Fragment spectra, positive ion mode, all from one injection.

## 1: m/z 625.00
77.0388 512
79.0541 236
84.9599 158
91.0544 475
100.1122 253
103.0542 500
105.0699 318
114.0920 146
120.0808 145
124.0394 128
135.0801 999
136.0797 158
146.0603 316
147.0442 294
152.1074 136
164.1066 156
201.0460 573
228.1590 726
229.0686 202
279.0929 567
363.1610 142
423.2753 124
Reads as inorganic or metal-containing ion. A better scan would help confirm this. (p = 0.78). Retention time: 158 s.

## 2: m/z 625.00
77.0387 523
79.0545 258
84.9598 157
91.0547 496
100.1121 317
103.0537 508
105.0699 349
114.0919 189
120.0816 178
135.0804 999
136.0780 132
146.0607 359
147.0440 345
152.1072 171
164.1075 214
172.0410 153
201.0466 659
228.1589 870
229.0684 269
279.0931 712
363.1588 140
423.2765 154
Reads as inorganic or metal-containing ion. A better scan would help confirm this. (p = 0.78). Retention time: 159 s.

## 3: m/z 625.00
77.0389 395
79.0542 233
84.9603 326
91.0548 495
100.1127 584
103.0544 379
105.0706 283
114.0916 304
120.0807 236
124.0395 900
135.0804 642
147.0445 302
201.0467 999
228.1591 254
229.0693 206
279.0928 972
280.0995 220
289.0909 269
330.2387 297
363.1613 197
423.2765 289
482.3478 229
Reads as inorganic or metal-containing ion. A better scan would help confirm this. (p = 0.78). Retention time: 155 s.

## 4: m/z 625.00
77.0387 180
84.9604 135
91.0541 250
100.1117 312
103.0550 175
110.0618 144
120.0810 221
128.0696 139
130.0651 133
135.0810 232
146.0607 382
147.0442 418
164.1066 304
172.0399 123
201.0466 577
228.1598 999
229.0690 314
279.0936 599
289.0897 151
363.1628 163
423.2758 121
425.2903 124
Reads as inorganic or metal-containing ion. A better scan would help confirm this. (p = 0.78). Retention time: 159 s.

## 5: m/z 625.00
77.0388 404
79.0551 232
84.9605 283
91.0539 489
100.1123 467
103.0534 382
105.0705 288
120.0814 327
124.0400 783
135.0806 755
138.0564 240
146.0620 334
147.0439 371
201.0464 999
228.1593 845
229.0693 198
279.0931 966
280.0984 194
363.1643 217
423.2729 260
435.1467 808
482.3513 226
Reads as inorganic or metal-containing ion. A better scan would help confirm this. (p = 0.78). Retention time: 157 s.

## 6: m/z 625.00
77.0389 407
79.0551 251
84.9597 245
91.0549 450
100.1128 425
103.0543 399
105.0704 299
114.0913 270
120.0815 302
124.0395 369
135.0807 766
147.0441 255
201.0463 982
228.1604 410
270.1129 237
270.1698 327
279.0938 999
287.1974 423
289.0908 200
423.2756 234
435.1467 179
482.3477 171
Reads as inorganic or metal-containing ion. A better scan would help confirm this. (p = 0.78). Retention time: 156 s.

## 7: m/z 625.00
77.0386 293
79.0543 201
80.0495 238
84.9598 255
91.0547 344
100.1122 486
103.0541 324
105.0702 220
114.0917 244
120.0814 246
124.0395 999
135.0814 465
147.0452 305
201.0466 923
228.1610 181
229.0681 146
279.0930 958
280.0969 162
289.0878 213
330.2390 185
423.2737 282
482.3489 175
Reads as inorganic or metal-containing ion. A better scan would help confirm this. (p = 0.78). Retention time: 154 s.

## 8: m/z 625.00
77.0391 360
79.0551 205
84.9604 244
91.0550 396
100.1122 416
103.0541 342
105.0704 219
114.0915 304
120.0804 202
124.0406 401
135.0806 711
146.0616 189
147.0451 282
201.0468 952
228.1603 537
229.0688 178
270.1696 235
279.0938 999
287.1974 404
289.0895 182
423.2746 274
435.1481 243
Reads as inorganic or metal-containing ion. A better scan would help confirm this. (p = 0.78). Retention time: 156 s.

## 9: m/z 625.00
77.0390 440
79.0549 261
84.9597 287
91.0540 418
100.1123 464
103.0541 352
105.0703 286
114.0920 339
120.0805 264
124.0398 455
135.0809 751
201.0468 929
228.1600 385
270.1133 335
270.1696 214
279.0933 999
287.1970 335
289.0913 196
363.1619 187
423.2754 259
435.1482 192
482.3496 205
Reads as inorganic or metal-containing ion. A better scan would help confirm this. (p = 0.78). Retention time: 155 s.

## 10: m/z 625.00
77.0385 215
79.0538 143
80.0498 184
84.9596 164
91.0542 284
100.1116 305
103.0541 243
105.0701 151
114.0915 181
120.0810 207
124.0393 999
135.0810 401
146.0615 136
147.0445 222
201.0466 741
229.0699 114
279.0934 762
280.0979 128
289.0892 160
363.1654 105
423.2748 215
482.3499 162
Reads as inorganic or metal-containing ion. A better scan would help confirm this. (p = 0.78). Retention time: 154 s.

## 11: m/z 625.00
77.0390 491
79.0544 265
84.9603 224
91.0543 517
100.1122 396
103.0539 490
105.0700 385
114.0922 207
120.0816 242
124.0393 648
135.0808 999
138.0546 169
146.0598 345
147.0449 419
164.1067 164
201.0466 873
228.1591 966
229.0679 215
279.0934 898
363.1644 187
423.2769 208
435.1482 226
Reads as inorganic or metal-containing ion. A better scan would help confirm this. (p = 0.78). Retention time: 158 s.

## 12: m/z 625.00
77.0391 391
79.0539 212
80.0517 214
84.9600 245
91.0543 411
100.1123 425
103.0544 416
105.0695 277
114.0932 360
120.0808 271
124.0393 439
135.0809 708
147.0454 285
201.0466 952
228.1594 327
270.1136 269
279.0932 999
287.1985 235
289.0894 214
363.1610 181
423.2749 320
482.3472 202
Reads as inorganic or metal-containing ion. A better scan would help confirm this. (p = 0.78). Retention time: 155 s.

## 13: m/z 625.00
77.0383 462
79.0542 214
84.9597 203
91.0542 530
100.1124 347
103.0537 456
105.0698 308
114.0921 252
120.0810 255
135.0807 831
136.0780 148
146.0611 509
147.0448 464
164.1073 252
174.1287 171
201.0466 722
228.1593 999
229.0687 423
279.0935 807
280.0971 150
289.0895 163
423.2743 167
Reads as inorganic or metal-containing ion. A better scan would help confirm this. (p = 0.78). Retention time: 159 s.

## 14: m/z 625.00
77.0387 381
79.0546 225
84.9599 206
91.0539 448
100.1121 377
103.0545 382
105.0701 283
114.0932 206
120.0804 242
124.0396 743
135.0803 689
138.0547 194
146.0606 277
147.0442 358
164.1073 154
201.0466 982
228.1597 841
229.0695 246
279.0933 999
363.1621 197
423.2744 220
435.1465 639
Reads as inorganic or metal-containing ion. A better scan would help confirm this. (p = 0.78). Retention time: 157 s.

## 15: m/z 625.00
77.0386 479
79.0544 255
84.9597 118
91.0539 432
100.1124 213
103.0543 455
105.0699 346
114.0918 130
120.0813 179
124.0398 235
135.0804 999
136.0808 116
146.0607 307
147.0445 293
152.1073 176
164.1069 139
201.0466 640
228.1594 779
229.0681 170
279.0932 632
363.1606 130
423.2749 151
Reads as inorganic or metal-containing ion. A better scan would help confirm this. (p = 0.78). Retention time: 158 s.

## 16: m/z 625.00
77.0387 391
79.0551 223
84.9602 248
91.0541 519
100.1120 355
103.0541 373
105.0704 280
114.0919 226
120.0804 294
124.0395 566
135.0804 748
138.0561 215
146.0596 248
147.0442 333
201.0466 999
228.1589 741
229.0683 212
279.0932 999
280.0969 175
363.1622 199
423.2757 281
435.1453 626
Reads as inorganic or metal-containing ion. A better scan would help confirm this. (p = 0.78). Retention time: 156 s.

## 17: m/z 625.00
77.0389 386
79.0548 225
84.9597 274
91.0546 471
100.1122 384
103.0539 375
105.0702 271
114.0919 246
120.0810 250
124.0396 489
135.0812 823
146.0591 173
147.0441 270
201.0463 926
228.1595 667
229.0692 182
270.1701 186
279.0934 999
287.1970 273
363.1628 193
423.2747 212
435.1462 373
Reads as inorganic or metal-containing ion. A better scan would help confirm this. (p = 0.78). Retention time: 156 s.

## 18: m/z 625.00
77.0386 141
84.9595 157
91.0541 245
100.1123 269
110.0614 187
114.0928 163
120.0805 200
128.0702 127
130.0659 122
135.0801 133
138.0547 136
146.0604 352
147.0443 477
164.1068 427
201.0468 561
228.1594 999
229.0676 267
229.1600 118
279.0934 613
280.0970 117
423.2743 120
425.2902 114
Reads as inorganic or metal-containing ion. A better scan would help confirm this. (p = 0.78). Retention time: 160 s.

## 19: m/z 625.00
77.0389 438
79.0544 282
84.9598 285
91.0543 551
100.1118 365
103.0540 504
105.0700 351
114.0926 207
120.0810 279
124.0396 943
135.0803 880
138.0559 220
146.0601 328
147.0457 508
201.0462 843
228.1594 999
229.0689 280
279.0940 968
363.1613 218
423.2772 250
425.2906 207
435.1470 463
Reads as inorganic or metal-containing ion. A better scan would help confirm this. (p = 0.78). Retention time: 157 s.

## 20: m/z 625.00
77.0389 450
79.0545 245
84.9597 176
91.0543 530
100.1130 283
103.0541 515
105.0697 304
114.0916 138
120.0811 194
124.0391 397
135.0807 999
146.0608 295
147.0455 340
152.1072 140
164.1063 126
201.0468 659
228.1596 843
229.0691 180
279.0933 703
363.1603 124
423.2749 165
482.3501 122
Reads as inorganic or metal-containing ion. A better scan would help confirm this. (p = 0.78). Retention time: 158 s.

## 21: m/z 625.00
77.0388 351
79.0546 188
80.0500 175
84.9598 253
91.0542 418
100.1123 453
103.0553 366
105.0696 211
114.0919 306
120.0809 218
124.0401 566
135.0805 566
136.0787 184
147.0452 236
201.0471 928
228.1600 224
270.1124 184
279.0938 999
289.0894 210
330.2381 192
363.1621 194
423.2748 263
Reads as inorganic or metal-containing ion. A better scan would help confirm this. (p = 0.78). Retention time: 155 s.

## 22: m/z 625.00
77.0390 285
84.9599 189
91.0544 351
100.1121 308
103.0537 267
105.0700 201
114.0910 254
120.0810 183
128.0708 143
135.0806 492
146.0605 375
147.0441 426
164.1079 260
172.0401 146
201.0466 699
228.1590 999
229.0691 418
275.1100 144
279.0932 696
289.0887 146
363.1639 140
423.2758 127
Reads as inorganic or metal-containing ion. A better scan would help confirm this. (p = 0.78). Retention time: 159 s.

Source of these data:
Source given for the study: cover crops
Material: root exudate
Method: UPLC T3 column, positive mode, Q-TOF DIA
Setting: hydroponic
Study: CoverCrop RootExudates LCMS/MS DIA
